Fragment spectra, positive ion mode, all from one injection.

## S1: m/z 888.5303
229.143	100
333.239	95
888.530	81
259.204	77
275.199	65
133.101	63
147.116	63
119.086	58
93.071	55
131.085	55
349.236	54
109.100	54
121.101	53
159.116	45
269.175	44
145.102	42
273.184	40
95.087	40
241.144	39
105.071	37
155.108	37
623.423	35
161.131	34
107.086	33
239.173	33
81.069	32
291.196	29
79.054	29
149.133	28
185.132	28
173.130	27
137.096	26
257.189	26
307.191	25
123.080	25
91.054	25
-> Small ions: 149.133 C11H17+, 95.087 C7H11+, 93.071 C7H9+. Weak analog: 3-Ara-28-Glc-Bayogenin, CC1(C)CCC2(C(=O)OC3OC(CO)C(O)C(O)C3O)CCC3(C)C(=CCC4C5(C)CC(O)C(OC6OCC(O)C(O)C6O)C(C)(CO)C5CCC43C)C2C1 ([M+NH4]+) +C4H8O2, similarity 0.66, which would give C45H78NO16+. RT 6.7 min.

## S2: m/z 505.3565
455.348	100
487.341	97	C30H47O5+
469.325	78	C30H45O4+
505.356	63	C30H49O6+ (precursor)
453.334	63
471.347	58
488.348	56
107.084	47	C8H11+
109.102	38	C8H13+
489.357	37
470.333	36
239.200	30	C15H27O2+
437.342	30
133.099	28
121.101	25
149.131	24	C11H17+
161.130	24	C12H17+
163.146	24
151.112	23	C10H15O+
153.093	22
123.118	21	C9H15+
119.087	21	C9H11+
173.137	21
175.147	20	C13H19+
454.337	20
93.071	18	C7H9+
125.099	15
137.096	14	C9H13O+
435.331	13
159.114	13
205.160	12	C14H21O+
171.114	12
191.183	12
137.131	12	C10H17+
163.077	11	C10H11O2+
177.165	11	C13H21+
-> Tentative composition C30H49O6+. RT 6.7 min.

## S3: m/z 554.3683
95.084	100	C7H11+
109.101	97	C8H13+
217.194	90	C16H25+
161.133	82	C12H17+
121.101	72
107.083	63	C8H11+
105.068	62	C8H9+
147.121	60
135.119	57
175.148	57	C13H19+
149.134	54	C11H17+
119.087	51	C9H11+
485.322	48
159.115	44	C12H15+
173.134	39
163.146	38	C12H19+
145.101	35	C11H13+
93.074	30
187.148	29	C14H19+
201.166	28
157.101	27	C12H13+
177.161	27
415.207	27
133.099	26
203.178	24	C15H23+
179.106	24	C11H15O2+
81.069	22	C6H9+
189.159	22
123.115	21	C9H15+
197.128	19
187.061	19	C8H11O5+
131.082	19
143.089	19
171.118	19	C13H15+
149.094	19	C10H13O+
203.144	18	C14H19O+
-> C30H52NO8+; most likely C30H48O8 as [M+NH4]+. No structure assigned. A better scan would help confirm this. RT 6.7 min.
Possible structures for C30H48O8 [M+NH4]+ (probability): 0.14 Pladienolide B, CCC(O)C(C)C1OC1CC(C)C=CC=C(C)C1OC(=O)CC(O)CCC(C)(O)C(OC(C)=O)C=CC1C | 0.86 other

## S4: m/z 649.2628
105.033	100	C7H5O+
299.161	24	C19H23O3+
327.160	20	C20H23O4+
203.071	19	C12H11O3+
165.090	12	C10H13O2+
449.190	11	C27H29O6+
311.164	10	C20H23O3+
159.081	8	C11H11O+
309.140	8
227.104	7	C15H15O2+
345.166	7
329.174	6	C20H25O4+
149.094	6
241.122	5	C16H17O2+
257.142	5
255.100	4	C16H15O3+
151.075	4	C9H11O2+
173.097	4
193.118	4
83.049	3
467.204	3
239.110	3
285.139	3
176.085	3
123.083	3
271.135	3
281.152	3
301.180	3
267.136	3
163.117	3
371.184	3
243.176	3
177.087	3
271.176	3
219.129	3
199.116	3
-> Tentative composition C36H41O11+. A better scan would help confirm this. RT 6.8 min.

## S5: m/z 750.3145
105.033	100	C7H5O+
327.159	65	C20H23O4+
281.155	63	C19H21O2+
611.247	60	C33H39O11+
309.149	58	C20H21O3+
311.162	43	C20H23O3+
299.163	40	C19H23O3+
253.159	32	C18H21O+
341.176	29
551.223	29	C31H35O9+
369.167	28
491.202	25	C29H31O7+
217.087	19	C13H13O3+
245.080	18	C14H13O4+
203.069	18	C12H11O3+
329.173	17	C20H25O4+
387.180	17	C22H27O6+
612.251	16
193.086	16	C11H13O3+
175.075	15	C11H11O2+
283.163	13
489.203	13
593.238	13	C33H37O10+
159.076	13
263.088	13
463.212	13
235.147	12	C18H19+
235.095	12	C13H15O4+
673.263	11	C38H41O11+
595.235	11	C29H39O13+
263.148	10	C12H23O6+
367.124	10	C14H23O11+
199.114	10
401.188	10	C30H25O+
750.317	10	C40H48NO13+ (precursor)
431.192	10	C20H31O10+
-> Tentative composition C40H48NO13+. RT 6.9 min.
Possible structures for C40H44O13 [M+NH4]+ (probability): 0.10 C=C1C(OC(=O)c2ccccc2)C(OC(C)=O)C(=O)C(C)(C)C=CC(C)C(=O)C2(OC(C)=O)CC(C)(O)C(OC(C)=O)C2C1OC(=O)c1ccccc1 | 0.90 other

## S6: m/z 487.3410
487.341	100	C30H47O5+ (precursor)
469.328	40	C30H45O4+
453.334	25
471.346	21
95.087	17	C7H11+
470.334	17
451.322	14	C30H43O3+
107.085	14	C8H11+
203.179	13	C15H23+
109.100	13	C8H13+
161.131	12	C12H17+
147.116	9	C11H15+
159.115	9	C12H15+
163.149	9	C12H19+
123.115	9	C9H15+
119.085	8	C9H11+
133.099	8
221.154	8	C14H21O2+
149.139	7
435.326	7
411.288	7	C27H39O3+
175.113	7	C12H15O+
111.084	6
187.148	6	C14H19+
135.118	6	C10H15+
437.341	6
347.256	6	C22H35O3+
191.144	6	C13H19O+
423.330	6	C29H43O2+
201.176	6
163.110	6	C11H15O+
329.243	5
371.252	5
433.304	5
454.345	5
219.168	5
-> Tentative composition C30H47O5+. RT 6.9 min.

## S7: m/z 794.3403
293.153	100	C20H21O2+
413.195	92	C24H29O6+
311.163	81	C20H23O3+
353.174	64	C22H25O4+
655.275	57	C35H43O12+
431.206	53	C24H31O7+
794.339	45	C42H52NO14+ (precursor)
371.184	44	C22H27O5+
533.237	40	C28H37O10+
535.233	35
473.216	34	C26H33O8+
595.252	32	C33H39O10+
105.033	28	C7H5O+
265.158	28	C19H21O+
283.168	26	C19H23O2+
329.173	18	C20H25O4+
415.190	16
637.262	16	C35H41O11+
343.189	15	C21H27O4+
414.196	14
656.275	14	C34H42NO12+
325.179	13	C21H25O3+
335.163	13	C22H23O3+
171.116	12	C13H15+
717.290	12	C40H45O12+
275.140	11	C20H19O+
491.228	11
312.168	11
475.210	10	C29H31O6+
294.155	10
354.177	9
395.183	8
249.161	8	C19H21+
493.221	8	C29H33O7+
536.233	7	C23H38NO13+
759.296	7	C42H47O13+
-> Tentatively Trigoheterin B, C=C(C)C1(OC(C)=O)C(OC(=O)c2ccccc2)C(C)C2(O)C(C(OC(C)=O)C3(C)OC4(C(OC(=O)c5ccccc5)C(C)CC24)C3OC(C)=O)C1OC(C)=O or a related isomer (C42H48O14, [M+NH4]+). RT 6.9 min.

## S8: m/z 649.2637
105.034	100	C7H5O+
299.164	27	C19H23O3+
327.155	25	C20H23O4+
281.153	13	C19H21O2+
449.197	13
203.069	13	C12H11O3+
165.091	11	C10H13O2+
421.198	9
309.146	9	C20H21O3+
175.073	9
271.168	8	C18H23O2+
317.174	8	C19H25O4+
345.166	7
571.231	6	C34H35O8+
467.197	5	C34H27O2+
403.183	5
123.080	5	C8H11O+
255.100	4	C16H15O3+
241.121	4	C16H17O2+
325.114	4	C12H21O10+
213.125	4	C15H17O+
193.085	4	C11H13O3+
173.096	4
189.089	3
257.157	3
151.073	3
300.169	3
328.160	3
243.108	3
253.151	3
217.120	3
176.083	3
163.076	3
149.100	3
311.167	3
589.243	3
-> Tentative composition C36H41O11+. RT 6.9 min.

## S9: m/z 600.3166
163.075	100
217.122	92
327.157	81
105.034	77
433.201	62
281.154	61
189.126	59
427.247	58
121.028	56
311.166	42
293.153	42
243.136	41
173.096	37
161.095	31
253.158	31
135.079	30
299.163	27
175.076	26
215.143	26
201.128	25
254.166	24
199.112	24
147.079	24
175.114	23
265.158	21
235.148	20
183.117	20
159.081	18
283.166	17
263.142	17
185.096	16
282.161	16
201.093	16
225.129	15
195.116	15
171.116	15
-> Formula candidates: C33H46NO9+, score 0.23. RT 6.9 min.

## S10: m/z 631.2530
105.032	100	C7H5O+
281.152	12	C19H21O2+
299.165	11	C19H23O3+
297.109	9	C18H17O4+
133.068	9
327.161	9
175.074	7	C11H11O2+
371.185	5	C22H27O5+
159.086	5
253.161	5	C18H21O+
265.108	5	C14H17O5+
97.064	5	C6H9O+
123.077	5
255.101	4	C16H15O3+
229.085	4	C14H13O3+
266.122	4
147.079	4	C10H11O+
257.155	4	C17H21O2+
492.236	4
173.093	4
229.155	4
309.147	4
271.171	4
215.103	4
253.124	3
159.079	3
203.068	3
243.129	3
215.062	3
211.148	3
348.185	3
167.105	3
95.086	3
449.185	3
543.239	3
343.195	3
-> Tentative composition C36H39O10+. This ion alone may not settle the call. RT 6.9 min.

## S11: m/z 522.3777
471.346	100
487.343	79	C30H47O5+
453.333	45
469.334	41	C30H45O4+
505.358	38
135.118	32	C10H15+
161.131	31	C12H17+
109.101	30	C8H13+
149.133	30	C11H17+
147.117	28	C11H15+
121.100	28
173.137	27
470.340	23
487.381	23
119.086	21	C9H11+
189.163	21	C14H21+
95.083	19	C7H11+
472.351	18
437.338	17
159.121	17
107.085	16	C8H11+
123.080	16	C8H11O+
305.250	16	C20H33O2+
123.116	16	C9H15+
203.141	16	C14H19O+
215.180	16	C16H23+
137.094	14
191.183	14
133.100	13
177.127	13	C12H17O+
419.328	13
251.176	12
175.112	12	C12H15O+
175.142	12
201.167	12
145.100	11	C11H13+
-> C30H52NO6+; most likely C30H48O6 as [M+NH4]+. No structure assigned. RT 6.9 min.

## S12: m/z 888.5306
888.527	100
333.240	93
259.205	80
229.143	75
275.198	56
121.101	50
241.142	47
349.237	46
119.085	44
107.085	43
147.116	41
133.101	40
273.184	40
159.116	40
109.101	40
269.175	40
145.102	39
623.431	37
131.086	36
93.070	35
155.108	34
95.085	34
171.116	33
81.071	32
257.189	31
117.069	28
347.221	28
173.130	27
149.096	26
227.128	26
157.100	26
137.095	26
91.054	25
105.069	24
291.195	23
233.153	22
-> Small ions: 93.070 C7H9+, 81.071 C6H9+. RT 6.9 min.

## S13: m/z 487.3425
487.342	100	C30H47O5+ (precursor)
469.333	51	C30H45O4+
453.333	50
471.350	48
470.334	22
161.137	19
435.320	18
137.098	17	C9H13O+
371.258	15	C24H35O3+
125.094	15
305.243	13	C20H33O2+
109.101	13	C8H13+
221.154	12	C14H21O2+
189.163	12	C14H21+
187.110	12	C13H15O+
211.133	10	C12H19O3+
175.146	10
245.151	10	C16H21O2+
217.190	9
121.098	9
451.329	9
149.132	9	C11H17+
199.148	8	C15H19+
95.085	8	C7H11+
287.173	8
229.194	8	C17H25+
425.342	8	C29H45O2+
119.092	8
159.120	8
153.092	7	C9H13O2+
433.302	7
417.318	7
303.189	7
163.152	6
147.084	6
207.140	6	C13H19O2+
-> Tentative composition C30H47O5+. RT 7.0 min.

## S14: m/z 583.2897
427.248	100	C26H35O5+
293.151	57	C20H21O2+
227.144	36	C16H19O+
105.033	35	C7H5O+
433.207	32
311.164	29	C20H23O3+
265.161	26
283.167	25	C19H23O2+
434.207	21
215.145	15	C15H19O+
135.082	14
173.096	13	C12H13O+
241.143	13	C13H21O4+
107.087	12	C8H11+
185.094	12	C13H13O+
251.102	12
199.106	11
159.079	11	C11H11O+
247.151	10	C12H23O5+
329.174	10	C20H25O4+
211.111	10	C15H15O+
309.155	10	C13H25O8+
261.142	9
234.141	9
409.235	8	C26H33O4+
243.136	8	C16H19O2+
428.255	8
197.096	7	C14H13O+
263.141	7	C19H19O+
299.164	7	C19H23O3+
443.241	7	C26H35O6+
171.118	7	C13H15+
199.149	7	C15H19+
225.132	7	C9H21O6+
327.158	7	C20H23O4+
223.111	7	C16H15O+
-> Tentative composition C33H43O9+. RT 7.0 min.

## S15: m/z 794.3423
293.154	100	C20H21O2+
311.164	86	C20H23O3+
413.196	73
353.175	56	C22H25O4+
431.205	50	C24H31O7+
371.185	44	C22H27O5+
655.276	40	C35H43O12+
105.034	33	C7H5O+
473.217	30
265.158	30	C19H21O+
794.339	28	C42H52NO14+ (precursor)
283.169	28	C19H23O2+
533.237	27	C28H37O10+
535.232	26
595.253	20	C33H39O10+
329.173	18	C20H25O4+
343.190	17	C21H27O4+
171.116	15	C13H15+
415.190	14	C27H27O4+
325.178	14	C21H25O3+
335.163	14	C22H23O3+
294.156	11
414.200	10
637.268	10	C35H41O11+
275.143	10	C20H19O+
475.211	9
312.168	9
354.178	8
491.227	8
656.279	7
432.207	7
717.291	7	C40H45O12+
237.127	7	C17H17O+
389.195	6	C22H29O6+
395.185	6	C24H27O5+
301.180	6	C19H25O3+
-> Tentatively Trigoheterin B, C=C(C)C1(OC(C)=O)C(OC(=O)c2ccccc2)C(C)C2(O)C(C(OC(C)=O)C3(C)OC4(C(OC(=O)c5ccccc5)C(C)CC24)C3OC(C)=O)C1OC(C)=O or a related isomer (C42H48O14, [M+NH4]+). RT 7.0 min.

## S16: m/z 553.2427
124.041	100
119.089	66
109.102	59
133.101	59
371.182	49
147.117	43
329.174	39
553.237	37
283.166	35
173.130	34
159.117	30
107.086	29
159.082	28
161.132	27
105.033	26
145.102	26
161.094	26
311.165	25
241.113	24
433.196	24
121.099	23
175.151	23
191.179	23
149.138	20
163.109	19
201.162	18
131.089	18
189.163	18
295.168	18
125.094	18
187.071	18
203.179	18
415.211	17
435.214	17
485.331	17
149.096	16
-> Small ions: 149.138 C5H17N4O+, 109.102 C8H13+, 107.086 C8H11+. RT 7.0 min.

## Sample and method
Sample origin: Euphorbia cyparissias
MS platform: Maxis II q-TOF
Preparation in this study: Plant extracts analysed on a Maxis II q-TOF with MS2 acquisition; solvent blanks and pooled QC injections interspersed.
Dataset: Various plant parts
MassIVE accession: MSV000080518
